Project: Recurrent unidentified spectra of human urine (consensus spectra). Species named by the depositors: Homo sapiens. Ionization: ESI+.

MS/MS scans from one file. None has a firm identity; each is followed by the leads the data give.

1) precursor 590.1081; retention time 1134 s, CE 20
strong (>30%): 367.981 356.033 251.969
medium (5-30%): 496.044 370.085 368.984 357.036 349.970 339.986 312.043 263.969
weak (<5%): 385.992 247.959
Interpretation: Likely inorganic or metal-containing ion. Confidence 0.80.

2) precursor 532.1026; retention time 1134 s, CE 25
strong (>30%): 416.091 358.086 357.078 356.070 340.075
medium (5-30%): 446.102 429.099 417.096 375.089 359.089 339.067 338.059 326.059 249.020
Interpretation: Precursor loses C3H2O3 to 446.102, C6H8O6 to 356.070.

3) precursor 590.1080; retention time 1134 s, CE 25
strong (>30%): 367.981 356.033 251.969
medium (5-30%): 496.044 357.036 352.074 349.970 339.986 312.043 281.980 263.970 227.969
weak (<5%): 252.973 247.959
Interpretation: Likely inorganic or metal-containing ion. Confidence 0.80.

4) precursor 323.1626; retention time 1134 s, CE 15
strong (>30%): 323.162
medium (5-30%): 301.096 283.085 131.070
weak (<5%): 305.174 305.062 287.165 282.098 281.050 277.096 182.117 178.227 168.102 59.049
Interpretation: Low-mass fragments fit 131.070 C6H11O3+, 59.049 C3H7O+.

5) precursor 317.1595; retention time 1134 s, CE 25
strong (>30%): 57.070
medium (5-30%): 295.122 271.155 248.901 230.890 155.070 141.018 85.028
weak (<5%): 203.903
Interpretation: Ion formula probably C15H25O7+. Confidence 0.81.
Peak formulas, by exact mass: 57.070 = C4H9+; 85.028 = C4H5O2+; 141.018 = C6H5O4+; 155.070 = C8H11O3+; 271.155 = C14H23O5+ (loss of CH2O2)

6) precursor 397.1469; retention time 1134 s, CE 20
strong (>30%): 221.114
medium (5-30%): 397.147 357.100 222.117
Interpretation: Precursor loses C6H8O6 to 221.114.

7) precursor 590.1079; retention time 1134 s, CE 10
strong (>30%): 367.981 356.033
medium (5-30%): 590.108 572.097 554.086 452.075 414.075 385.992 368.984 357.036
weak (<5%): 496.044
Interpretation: Likely inorganic or metal-containing ion. This scan alone may not settle the call. Confidence 0.78.

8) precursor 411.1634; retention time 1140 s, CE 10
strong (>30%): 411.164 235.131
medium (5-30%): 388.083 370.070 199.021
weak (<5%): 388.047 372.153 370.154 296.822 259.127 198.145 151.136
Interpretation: Ion formula probably C18H28NaO9+. Confidence 0.69.
Peak formulas, by exact mass: 199.021 = C6H8NaO6+; 235.131 = C12H20NaO3+; 411.164 = C18H28NaO9+ (precursor)

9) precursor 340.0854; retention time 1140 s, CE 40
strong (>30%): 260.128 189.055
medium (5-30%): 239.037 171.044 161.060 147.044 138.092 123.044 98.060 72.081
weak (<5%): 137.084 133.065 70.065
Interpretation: Precursor loses SO3 to 260.128. Ranked ion formulas (unconfirmed): C15H18NO6S+, score 0.89. Top candidate: [M+H]+ of C15H17NO6S. Assuming C15H18NO6S+: fragments: 260.128 C15H18NO3+, 239.037 C11H11O4S+, 189.055 C11H9O3+, 171.044 C11H7O2+, 161.060 C10H9O2+, 147.044 C9H7O2+, 138.092 C8H12NO+, 133.065 C9H9O+, 123.044 C7H7O2+, 98.060 C5H8NO+, 72.081 C4H10N+, 70.065 C4H8N+.

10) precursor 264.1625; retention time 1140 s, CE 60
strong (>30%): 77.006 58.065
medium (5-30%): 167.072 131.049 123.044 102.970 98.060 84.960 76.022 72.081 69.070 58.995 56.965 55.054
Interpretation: Low-mass fragments fit 72.081 C4H10N+, 69.070 C5H9+, 58.065 C3H8N+, 55.054 C4H7+. Ranked ion formulas (unconfirmed): C12H26NO3S+, score 0.23.

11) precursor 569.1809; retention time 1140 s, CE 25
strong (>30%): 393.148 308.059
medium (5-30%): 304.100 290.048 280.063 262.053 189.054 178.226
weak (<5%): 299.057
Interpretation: Ion formula probably C25H33N2O11S+. Confidence 0.62.
Peak formulas, by exact mass: 189.054 = C11H9O3+; 308.059 = C14H14NO5S+; 393.148 = C19H25N2O5S+

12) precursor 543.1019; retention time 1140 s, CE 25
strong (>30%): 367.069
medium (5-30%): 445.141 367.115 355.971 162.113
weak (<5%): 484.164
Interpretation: Precursor loses C6H8O6 to 367.069. Low-mass fragments fit 162.113 C7H16NO3+.

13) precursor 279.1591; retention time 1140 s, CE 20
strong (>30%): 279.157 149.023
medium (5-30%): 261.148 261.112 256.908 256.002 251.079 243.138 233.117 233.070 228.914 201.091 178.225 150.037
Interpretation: C16H23O4+; most likely C16H22O4 as [M+H]+. No structure assigned. Confidence 0.77.
Peak formulas, by exact mass: 149.023 = C8H5O3+; 201.091 = C13H13O2+ (loss of C3H10O2); 233.117 = C14H17O3+ (loss of C2H6O); 243.138 = C16H19O2+ (loss of 2 H2O); 279.157 = C16H23O4+ (precursor)

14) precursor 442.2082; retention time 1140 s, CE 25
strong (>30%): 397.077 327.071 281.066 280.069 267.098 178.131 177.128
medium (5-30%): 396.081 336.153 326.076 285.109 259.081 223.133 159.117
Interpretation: Low-mass fragments fit 159.117 C12H15+.

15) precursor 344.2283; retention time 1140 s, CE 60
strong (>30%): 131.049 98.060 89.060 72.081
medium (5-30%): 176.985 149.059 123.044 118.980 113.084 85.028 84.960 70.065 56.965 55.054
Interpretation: Composition C14H34NO8+; not identified further. This scan alone may not settle the call. Confidence 0.98.
Peak formulas, by exact mass: 55.054 = C4H7+; 85.028 = C4H5O2+; 89.060 = C4H9O2+; 123.044 = C7H7O2+; 131.049 = C9H7O+; 149.059 = C9H9O2+

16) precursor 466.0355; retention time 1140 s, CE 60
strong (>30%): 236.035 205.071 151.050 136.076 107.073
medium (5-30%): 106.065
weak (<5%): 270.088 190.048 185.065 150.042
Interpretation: Ion formula probably C16H15F3N3O6S2+. Confidence 0.57.
Peak formulas, by exact mass: 106.065 = C7H8N+; 107.073 = C7H9N+•; 136.076 = C8H10NO+; 151.050 = C7H7N2O2+; 205.071 = C8H13O6+; 270.088 = C12H14F2N3S+
Possible structures for C16H14F3N3O6S2 [M+H]+ (probability): Cc1c(OCC(F)(F)F)ccnc1CS(=O)c1nc2c(OS(=O)(=O)O)cccc2[nH]1, p=0.08; Cc1c(OCC(F)(F)F)ccnc1CS(=O)c1nc2ccc(OS(=O)(=O)O)cc2[nH]1 (in silico), p=0.05; Cc1c(OCC(F)(F)F)ccnc1CSc1nc2c(OS(=O)(=O)O)ccc(O)c2[nH]1 (in silico), p=0.03; none of these, p=0.84

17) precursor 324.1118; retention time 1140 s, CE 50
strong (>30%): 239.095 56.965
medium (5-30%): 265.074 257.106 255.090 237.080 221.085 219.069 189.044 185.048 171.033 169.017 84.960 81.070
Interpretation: Low-mass fragments fit 81.070 C6H9+.

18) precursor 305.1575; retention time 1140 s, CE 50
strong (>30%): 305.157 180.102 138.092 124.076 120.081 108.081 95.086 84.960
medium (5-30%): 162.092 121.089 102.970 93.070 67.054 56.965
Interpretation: Low-mass fragments fit 138.092 C8H12NO+, 124.076 C7H10NO+, 120.081 C8H10N+, 108.081 C7H10N+, 95.086 C7H11+, 93.070 C7H9+, 67.054 C5H7+. Possible markers: 120.081 (phenylalanine immonium).

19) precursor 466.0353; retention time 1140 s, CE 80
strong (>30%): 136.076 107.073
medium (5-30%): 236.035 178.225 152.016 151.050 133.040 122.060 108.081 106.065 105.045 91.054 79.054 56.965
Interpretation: C16H15F3N3O6S2+; most likely C16H14F3N3O6S2 as [M+H]+. No structure assigned. This scan alone may not settle the call. Confidence 0.79.
Peak formulas, by exact mass: 79.054 = C6H7+; 91.054 = C7H7+; 105.045 = C6H5N2+; 106.065 = C7H8N+; 107.073 = C7H9N+•; 108.081 = C7H10N+; 122.060 = C7H8NO+; 133.040 = C7H5N2O+; 136.076 = C8H10NO+; 151.050 = C7H7N2O2+

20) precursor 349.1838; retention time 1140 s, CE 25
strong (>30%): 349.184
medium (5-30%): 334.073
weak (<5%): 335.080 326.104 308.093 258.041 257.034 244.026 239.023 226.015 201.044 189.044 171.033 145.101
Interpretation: Ion formula probably C20H29O3S+. This scan alone may not settle the call.

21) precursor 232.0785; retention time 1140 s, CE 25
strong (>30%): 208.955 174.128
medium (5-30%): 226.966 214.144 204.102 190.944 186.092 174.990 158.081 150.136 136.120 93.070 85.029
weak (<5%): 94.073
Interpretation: Low-mass fragments fit 93.070 C7H9+.

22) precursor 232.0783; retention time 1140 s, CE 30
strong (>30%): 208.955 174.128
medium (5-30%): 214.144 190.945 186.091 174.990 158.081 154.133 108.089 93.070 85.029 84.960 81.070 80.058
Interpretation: Low-mass fragments fit 93.070 C7H9+, 81.070 C6H9+.

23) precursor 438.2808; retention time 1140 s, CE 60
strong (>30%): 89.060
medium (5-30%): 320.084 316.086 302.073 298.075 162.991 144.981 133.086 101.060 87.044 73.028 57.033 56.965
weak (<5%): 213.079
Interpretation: Low-mass fragments fit 133.086 C6H13O3+, 101.060 C5H9O2+, 89.060 C4H9O2+, 87.044 C4H7O2+, 73.028 C3H5O2+, 57.033 C3H5O+. Possible markers: 89.060 (polyethylene glycol unit).

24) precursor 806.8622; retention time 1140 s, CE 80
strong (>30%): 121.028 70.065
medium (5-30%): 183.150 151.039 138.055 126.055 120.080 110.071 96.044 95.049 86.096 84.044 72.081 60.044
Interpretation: Low-mass fragments fit 138.055 C7H8NO2+, 126.055 C6H8NO2+, 120.080 C8H10N+, 110.071 C5H8N3+, 96.044 C5H6NO+, 95.049 C6H7O+, 86.096 C5H12N+, 84.044 C4H6NO+, 72.081 C4H10N+, 70.065 C4H8N+, 60.044 C2H6NO+. Possible markers: 110.071 (histidine immonium), 84.044 (glutamate or glutamine fragment), 70.065 (proline immonium).

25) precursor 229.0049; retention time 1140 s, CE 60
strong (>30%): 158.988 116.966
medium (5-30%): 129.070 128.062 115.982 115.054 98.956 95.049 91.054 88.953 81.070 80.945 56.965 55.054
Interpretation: Unknown.

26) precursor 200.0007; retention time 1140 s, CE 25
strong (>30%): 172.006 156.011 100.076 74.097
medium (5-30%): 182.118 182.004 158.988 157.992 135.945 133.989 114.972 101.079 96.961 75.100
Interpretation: Probably not a sample metabolite as such: iron adduct ion, FeC6H10NO3+. This scan alone may not settle the call. Confidence 0.89.

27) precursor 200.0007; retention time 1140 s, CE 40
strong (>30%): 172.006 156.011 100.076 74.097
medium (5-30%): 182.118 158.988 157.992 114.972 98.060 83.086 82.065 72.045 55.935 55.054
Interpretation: Probably not a sample metabolite as such: iron adduct ion, FeC6H10NO3+. This scan alone may not settle the call. Confidence 0.89.

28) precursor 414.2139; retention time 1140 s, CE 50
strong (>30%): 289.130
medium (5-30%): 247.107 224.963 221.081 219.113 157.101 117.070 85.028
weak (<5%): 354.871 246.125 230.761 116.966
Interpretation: C21H28N5O4+; most likely C21H27N5O4 as [M+H]+. No structure assigned. Confidence 0.72.
Peak formulas, by exact mass: 85.028 = C4H5O2+; 117.070 = C9H9+; 157.101 = C12H13+; 219.113 = C12H15N2O2+; 221.081 = C12H13O4+; 246.125 = C13H16N3O2+; 247.107 = C13H15N2O3+; 289.130 = C14H17N4O3+
Possible structures for C21H27N5O4 [M+H]+ (probability): O=C(NC1CCCCC1)NC1COC2C(Nc3nccc(-c4ccco4)n3)COC12, p=0.11; none of these, p=0.89

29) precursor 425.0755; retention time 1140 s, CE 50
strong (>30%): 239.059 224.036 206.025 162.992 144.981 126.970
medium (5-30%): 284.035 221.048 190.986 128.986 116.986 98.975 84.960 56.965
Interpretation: Ranked ion formulas (unconfirmed): C12H23N2NaO9PS+, score 0.27.
